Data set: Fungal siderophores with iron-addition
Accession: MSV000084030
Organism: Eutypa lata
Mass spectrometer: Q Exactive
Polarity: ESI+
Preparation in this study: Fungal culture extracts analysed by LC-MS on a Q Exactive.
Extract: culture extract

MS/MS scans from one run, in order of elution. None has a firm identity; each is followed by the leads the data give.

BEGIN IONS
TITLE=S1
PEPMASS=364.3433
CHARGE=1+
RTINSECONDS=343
347.3159 178 C20H43O4+
151.0966 699 C6H15O4+
133.0861 234
123.0807 31
115.0752 41 C6H11O2+
113.0600 32
111.1168 22
107.0707 55 C4H11O3+
101.0600 27
99.1168 23
99.0439 33
97.1011 30
97.0650 52 C6H9O+
95.0856 27
89.0598 999
85.1014 159 C6H13+
83.0858 24
END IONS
Tentatively 2-[2-(2-tetradecoxyethoxy)ethoxy]ethanol, CCCCCCCCCCCCCCOCCOCCOCCO or a related isomer (C20H42O4, [M+NH4]+). Class: Organooxygen compounds. Estimated probability 0.61.
Structure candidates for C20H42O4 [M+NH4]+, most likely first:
2-[2-(2-tetradecoxyethoxy)ethoxy]ethanol, CCCCCCCCCCCCCCOCCOCCOCCO, p=0.61
not listed, p=0.39

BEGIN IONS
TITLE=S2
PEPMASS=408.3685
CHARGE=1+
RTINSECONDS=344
391.3425 336 C22H47O5+
250.1791 104
221.1753 37
195.1227 427 C8H19O5+
177.1126 106
151.0967 72 C6H15O4+
133.0859 444
123.0800 35
115.0754 45 C6H11O2+
113.0596 63 C6H9O2+
109.0650 50 C7H9O+
107.0703 74 C4H11O3+
101.0600 49 C5H9O2+
99.0442 71 C5H7O2+
97.1012 28
97.0650 115 C6H9O+
95.0855 31
94.0264 43
89.0598 999
85.1014 170 C6H13+
83.0859 36
81.0188 115 CH5O4+
END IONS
Tentatively 2-[2-[2-(2-tetradecoxyethoxy)ethoxy]ethoxy]ethanol, CCCCCCCCCCCCCCOCCOCCOCCOCCO or a related isomer (C22H46O5, [M+NH4]+). Class: Organooxygen compounds. Estimated probability 0.66.
Structure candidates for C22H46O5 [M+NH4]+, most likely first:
2-[2-[2-(2-tetradecoxyethoxy)ethoxy]ethoxy]ethanol, CCCCCCCCCCCCCCOCCOCCOCCOCCO, p=0.66
not listed, p=0.34

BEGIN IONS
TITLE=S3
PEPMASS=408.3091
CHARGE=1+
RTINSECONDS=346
266.1727 138 C13H25NNaO3+
250.1779 870 C13H25NNaO2+
221.1755 276 C11H25O4+
206.1523 172 C11H21NNaO+
192.1360 119 C10H19NNaO+
178.1204 157 C9H17NNaO+
164.1049 203 C8H15NNaO+
150.0898 178 C7H13NNaO+
136.0737 105 C6H11NNaO+
133.0860 133
123.0806 153 C8H11O+
115.0756 105 C6H11O2+
113.0599 205 C6H9O2+
109.0649 120 C7H9O+
108.0420 110 C4H7NNaO+
101.0599 187 C5H9O2+
99.0440 157 C5H7O2+
97.0650 358 C6H9O+
95.0858 134 C7H11+
94.0264 384 C3H5NNaO+
89.0598 387
81.0187 999 CH5O4+
END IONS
Best ion formula, uncertain: C22H43NNaO4+. Estimated probability 0.59.

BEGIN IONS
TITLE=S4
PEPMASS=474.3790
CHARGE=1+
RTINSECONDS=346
439.3415 162 C26H47O5+
395.3160 312 C24H43O4+
377.3051 999 C24H41O3+
349.3091 66 C23H41O2+
333.2791 558
315.2675 163
305.2840 494
287.2733 579
273.2581 74
147.1169 107 C11H15+
133.1014 64 C10H13+
123.1168 113 C9H15+
123.0804 89 C8H11O+
119.0855 105 C9H11+
109.1011 118 C8H13+
105.0700 83 C8H9+
99.0442 82 C5H7O2+
97.1012 110 C7H13+
97.0648 77 C6H9O+
95.0858 186 C7H11+
83.0857 111 C6H11+
81.0701 84 C6H9+
END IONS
Best ion formula, uncertain: C26H52NO6+. Estimated probability 0.55.

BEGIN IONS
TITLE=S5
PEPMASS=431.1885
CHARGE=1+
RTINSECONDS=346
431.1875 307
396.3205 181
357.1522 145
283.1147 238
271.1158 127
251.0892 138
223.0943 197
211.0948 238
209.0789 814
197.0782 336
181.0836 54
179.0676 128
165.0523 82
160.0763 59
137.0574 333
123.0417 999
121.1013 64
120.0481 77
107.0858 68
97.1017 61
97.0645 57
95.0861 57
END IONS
Fragments with one fitting formula: 121.1013 C9H13+, 107.0858 C8H11+, 97.1017 C7H13+, 97.0645 C6H9O+, 95.0861 C7H11+. Formula candidates: C18H32NaO10+, score 0.12.

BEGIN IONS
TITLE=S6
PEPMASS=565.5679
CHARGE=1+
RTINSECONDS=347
565.5667 138 precursor
327.3371 192 C20H43N2O+
310.3107 962 C20H40NO+
309.3266 289 C20H41N2+
299.3060 206 C18H39N2O+
282.2794 999 C18H36NO+
281.2953 298 C18H37N2+
123.0414 21
END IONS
Tentatively N-[2-(hexadecanoylamino)ethyl]octadecanamide, CCCCCCCCCCCCCCCCCC(=O)NCCNC(=O)CCCCCCCCCCCCCCC or a related isomer (C36H72N2O2, [M+H]+). Class: Fatty Acyls. Estimated probability 0.52.
Structure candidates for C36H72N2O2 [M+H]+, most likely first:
N-[2-(hexadecanoylamino)ethyl]octadecanamide, CCCCCCCCCCCCCCCCCC(=O)NCCNC(=O)CCCCCCCCCCCCCCC, p=0.43
not listed, p=0.57

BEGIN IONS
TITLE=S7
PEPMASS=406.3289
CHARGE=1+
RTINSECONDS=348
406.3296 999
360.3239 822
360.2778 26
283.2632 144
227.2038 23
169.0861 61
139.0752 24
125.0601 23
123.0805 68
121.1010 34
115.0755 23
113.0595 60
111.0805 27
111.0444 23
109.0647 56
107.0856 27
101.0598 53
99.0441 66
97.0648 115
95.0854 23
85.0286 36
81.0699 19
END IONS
Mass differences fit CH2O2 to 360.3239. Fragments with one fitting formula: 123.0805 C8H11O+, 113.0595 C6H9O2+, 109.0647 C7H9O+, 101.0598 C5H9O2+, 99.0441 C5H7O2+, 97.0648 C6H9O+.

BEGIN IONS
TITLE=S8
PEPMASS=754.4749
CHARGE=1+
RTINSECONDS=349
754.4709 262 precursor
369.2296 193 C23H31NO3+•
351.2159 37
280.9027 28
205.0448 26
203.1282 35
185.1173 759 C10H17O3+
183.1013 34
181.8012 29
167.1068 999 C10H15O2+
149.0963 52 C10H13O+
143.0705 241 C7H11O3+
139.1123 37
125.0602 63 C7H9O2+
121.1011 275 C9H13+
111.0806 333 C7H11O+
97.0647 36
93.0700 157 C7H9+
END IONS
[M+NH4]+ of C40H64O12, probably Nonactin, CC1CC2CCC(O2)C(C)C(=O)OC(C)CC2CCC(O2)C(C)C(=O)OC(C)CC2CCC(O2)C(C)C(=O)OC(C)CC2CCC(O2)C(C)C(=O)O1. Class: Macrolides and analogues. Estimated probability 0.76.
Structure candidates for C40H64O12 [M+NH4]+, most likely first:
Nonactin, CC1CC2CCC(O2)C(C)C(=O)OC(C)CC2CCC(O2)C(C)C(=O)OC(C)CC2CCC(O2)C(C)C(=O)OC(C)CC2CCC(O2)C(C)C(=O)O1, p=0.76
not listed, p=0.24
